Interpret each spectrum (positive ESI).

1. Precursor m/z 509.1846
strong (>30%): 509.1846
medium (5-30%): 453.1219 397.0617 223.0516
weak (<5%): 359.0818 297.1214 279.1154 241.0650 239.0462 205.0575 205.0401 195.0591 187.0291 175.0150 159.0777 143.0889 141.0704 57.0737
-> Reads as metal adduct ion. (p = 0.66). Retention time: 287 s.

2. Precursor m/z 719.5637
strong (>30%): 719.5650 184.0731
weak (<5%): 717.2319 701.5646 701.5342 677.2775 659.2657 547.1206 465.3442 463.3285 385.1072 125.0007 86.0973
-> Formula candidates: C39H80N2O7P+ (score 0.13, explains 77%). Retention time: 289 s.

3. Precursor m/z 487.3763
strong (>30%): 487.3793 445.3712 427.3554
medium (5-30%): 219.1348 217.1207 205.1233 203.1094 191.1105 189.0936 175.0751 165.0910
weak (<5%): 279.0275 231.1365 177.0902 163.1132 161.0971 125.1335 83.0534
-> Ion formula probably C31H51O4+. This scan alone may not settle the call. Retention time: 292 s.

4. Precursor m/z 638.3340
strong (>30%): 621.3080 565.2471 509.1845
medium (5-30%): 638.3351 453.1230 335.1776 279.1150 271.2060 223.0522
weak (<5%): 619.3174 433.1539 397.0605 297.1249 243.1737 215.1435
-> Ion formula probably C33H54NO7P2+. (p = 0.59). Retention time: 292 s.
Chance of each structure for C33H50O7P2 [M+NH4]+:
CC(C)(C)c1ccc(OP2OCC3(CO2)COP(=O)(Oc2ccc(C(C)(C)C)cc2C(C)(C)C)OC3)c(C(C)(C)C)c1 (39%)
other (61%)
Peak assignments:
638.3351: C33H54NO7P2+ precursor
621.3080: C33H51O7P2+
565.2471: C29H43O7P2+
509.1845: C25H35O7P2+
453.1230: C21H27O7P2+
279.1150: C15H20O3P+
271.2060: C19H27O+
223.0522: C11H12O3P+

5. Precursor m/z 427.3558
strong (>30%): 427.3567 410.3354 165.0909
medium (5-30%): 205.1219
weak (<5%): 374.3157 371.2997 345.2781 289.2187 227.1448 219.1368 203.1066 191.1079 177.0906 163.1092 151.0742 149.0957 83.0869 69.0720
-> Ion formula probably C29H47O2+. (p = 0.81). Retention time: 298 s.
Chance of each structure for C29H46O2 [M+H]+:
CC(C)=CCCC(C)=CCCC(C)CCCC1(C)CCc2c(C)c(O)c(C)c(C)c2O1 (47%)
C=CC(C(C)CCC=C(C)CCCC(C)C)C1(C)CCc2c(C)c(O)c(C)c(C)c2O1 (4%)
other (49%)
Peak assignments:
427.3567: C29H47O2+ precursor
345.2781: C23H37O2+
219.1368: C14H19O2+
205.1219: C13H17O2+
203.1066: C13H15O2+
191.1079: C12H15O2+
177.0906: C11H13O2+
165.0909: C10H13O2+
149.0957: C10H13O+

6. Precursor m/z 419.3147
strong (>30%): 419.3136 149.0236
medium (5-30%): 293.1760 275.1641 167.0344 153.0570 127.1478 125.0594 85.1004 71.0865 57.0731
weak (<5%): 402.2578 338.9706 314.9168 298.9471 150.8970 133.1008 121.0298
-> Likely Diisononyl phthalate, CC(C)CCCCCCOC(=O)c1ccccc1C(=O)OCCCCCCC(C)C or a close isomer (C26H42O4, [M+H]+). Likely class: Benzene and substituted derivatives. (p = 0.75). Retention time: 300 s.
Chance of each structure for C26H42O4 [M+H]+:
Diisononyl phthalate, CC(C)CCCCCCOC(=O)c1ccccc1C(=O)OCCCCCCC(C)C (75%)
Bis(3,5,5-trimethylhexyl) phthalate, CC(CCOC(=O)c1ccccc1C(=O)OCCC(C)CC(C)(C)C)CC(C)(C)C (8%)
other (17%)
Peak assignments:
419.3136: C26H43O4+ precursor
293.1760: C17H25O4+
275.1641: C17H23O3+
167.0344: C8H7O4+
149.0236: C8H5O3+
127.1478: C9H19+
125.0594: C7H9O2+
85.1004: C6H13+
71.0865: C5H11+

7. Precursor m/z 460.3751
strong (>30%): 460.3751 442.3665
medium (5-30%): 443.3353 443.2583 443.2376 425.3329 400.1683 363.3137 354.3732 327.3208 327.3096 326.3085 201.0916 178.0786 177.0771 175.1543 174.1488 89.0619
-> Ion formula probably C29H50NO3+. This scan alone may not settle the call. (p = 0.84). Retention time: 302 s.
Chance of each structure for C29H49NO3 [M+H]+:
CN(C)C(=O)CCCCCCCC1CC2CC(=O)CCC2(C)C2CCC3(C)C(O)CCC3C12 (7%)
22,26-Acetimino-5alpha-cholestan-3beta, 16alpha-diol, CC(=O)N1CC(C)CCC1C(C)C1C(O)CC2C3CCC4CC(O)CCC4(C)C3CCC21C (3%)
CCC(=O)N1CCCCC1C(C)(O)C1CCC2C3CCC4CC(O)CCC4(C)C3CCC21C (3%)
other (87%)
Peak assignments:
460.3751: C29H50NO3+ precursor
442.3665: C29H48NO2+
201.0916: C13H13O2+
174.1488: C9H20NO2+

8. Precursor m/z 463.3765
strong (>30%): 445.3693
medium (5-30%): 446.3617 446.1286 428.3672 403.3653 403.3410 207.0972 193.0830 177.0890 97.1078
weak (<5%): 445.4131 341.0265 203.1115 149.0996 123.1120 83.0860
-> Ion formula probably C29H51O4+. (p = 0.56). Retention time: 305 s.
Chance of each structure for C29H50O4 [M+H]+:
Alpha-Tocospiro A, CC(=O)C1(O)C(C)=C(C)C(=O)C12CCC(C)(CCCC(C)CCCC(C)CCCC(C)C)O2 (13%)
CC(=O)C12OC(C)(CCCC(C)CCCC(C)CCCC(C)C)CCC1(O)C(=O)C(C)=C2C (3%)
CC(CCCC(C)(C)O)C1CCC2C3CCC4C(=O)C(OCCO)CCC4(C)C3CCC12C (3%)
other (81%)
Peak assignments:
445.3693: C29H49O3+

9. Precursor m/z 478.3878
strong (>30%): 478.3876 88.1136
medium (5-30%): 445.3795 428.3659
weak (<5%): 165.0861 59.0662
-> Ion formula C29H52NO4+; adduct and structure open. This scan alone may not settle the call. Retention time: 305 s.

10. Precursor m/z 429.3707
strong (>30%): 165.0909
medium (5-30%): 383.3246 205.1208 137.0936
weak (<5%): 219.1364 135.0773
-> Ion formula C29H49O2+; adduct and structure open. This scan alone may not settle the call. (p = 0.93). Retention time: 307 s.
Peak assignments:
165.0909: C10H13O2+

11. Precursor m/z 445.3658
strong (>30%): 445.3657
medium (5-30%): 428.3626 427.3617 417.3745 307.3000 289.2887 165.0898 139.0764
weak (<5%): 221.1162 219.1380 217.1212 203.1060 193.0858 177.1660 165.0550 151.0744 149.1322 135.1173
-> Ion formula probably C29H49O3+. (p = 0.75). Retention time: 307 s.
Chance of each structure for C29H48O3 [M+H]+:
Cc1c(C)c2c(c(C)c1O)CC(=O)C(C)(CCCC(C)CCCC(C)CCCC(C)C)O2 (7%)
Cc1c(C)c2c(c(C=O)c1O)CCC(C)(CCCC(C)CCCC(C)CCCC(C)C)O2 (6%)
Cc1c(C)c2c(c(C)c1O)C(=O)CC(C)(CCCC(C)CCCC(C)CCCC(C)C)O2 (4%)
other (83%)
Peak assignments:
445.3657: C29H49O3+ precursor
417.3745: C28H49O2+
307.3000: C21H39O+
289.2887: C21H37+
221.1162: C13H17O3+
219.1380: C14H19O2+
217.1212: C14H17O2+
203.1060: C13H15O2+
193.0858: C11H13O3+
165.0550: C9H9O3+
149.1322: C11H17+
139.0764: C8H11O2+
135.1173: C10H15+

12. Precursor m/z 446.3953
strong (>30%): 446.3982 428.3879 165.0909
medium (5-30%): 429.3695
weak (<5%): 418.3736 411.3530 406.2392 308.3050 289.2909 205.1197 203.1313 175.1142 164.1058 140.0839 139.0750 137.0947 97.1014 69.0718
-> Precursor loses NH3 to 429.3695, H2O to 428.3879. Formula candidates: C29H52NO2+ (score 0.83, explains 57%); C27H53NNaO2+ (score 0.10, explains 79%). Top candidate: [M+H]+ of C29H51NO2. Under C29H52NO2+: main product ions: 428.3879 C29H50NO+, 165.0909 C10H13O2+. Retention time: 307 s.

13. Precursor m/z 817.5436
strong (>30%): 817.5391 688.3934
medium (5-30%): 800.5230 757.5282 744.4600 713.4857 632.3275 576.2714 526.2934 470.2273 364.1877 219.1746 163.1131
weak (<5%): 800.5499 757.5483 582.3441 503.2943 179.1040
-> Precursor loses NH3 to 800.5230, C2H4O2 to 757.5282. Retention time: 309 s.

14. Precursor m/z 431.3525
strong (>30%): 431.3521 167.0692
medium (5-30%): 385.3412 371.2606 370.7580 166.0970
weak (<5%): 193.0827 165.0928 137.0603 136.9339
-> Ion formula probably C28H47O3+. This scan alone may not settle the call. Retention time: 315 s.

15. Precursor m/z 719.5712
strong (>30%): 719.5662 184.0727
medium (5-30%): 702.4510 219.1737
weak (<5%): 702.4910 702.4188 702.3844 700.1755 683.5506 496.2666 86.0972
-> Ion formula probably C39H80N2O7P+. This scan alone may not settle the call. (p = 0.65). Retention time: 316 s.
Peak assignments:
719.5662: C39H80N2O7P+ precursor
683.5506: C39H76N2O5P+
219.1737: C15H23O+
184.0727: C5H15NO4P+

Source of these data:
Organism or sample type: Homo sapiens
Material: plasma
Time: visit 4
Clinical group: metabolic syndrome
Title: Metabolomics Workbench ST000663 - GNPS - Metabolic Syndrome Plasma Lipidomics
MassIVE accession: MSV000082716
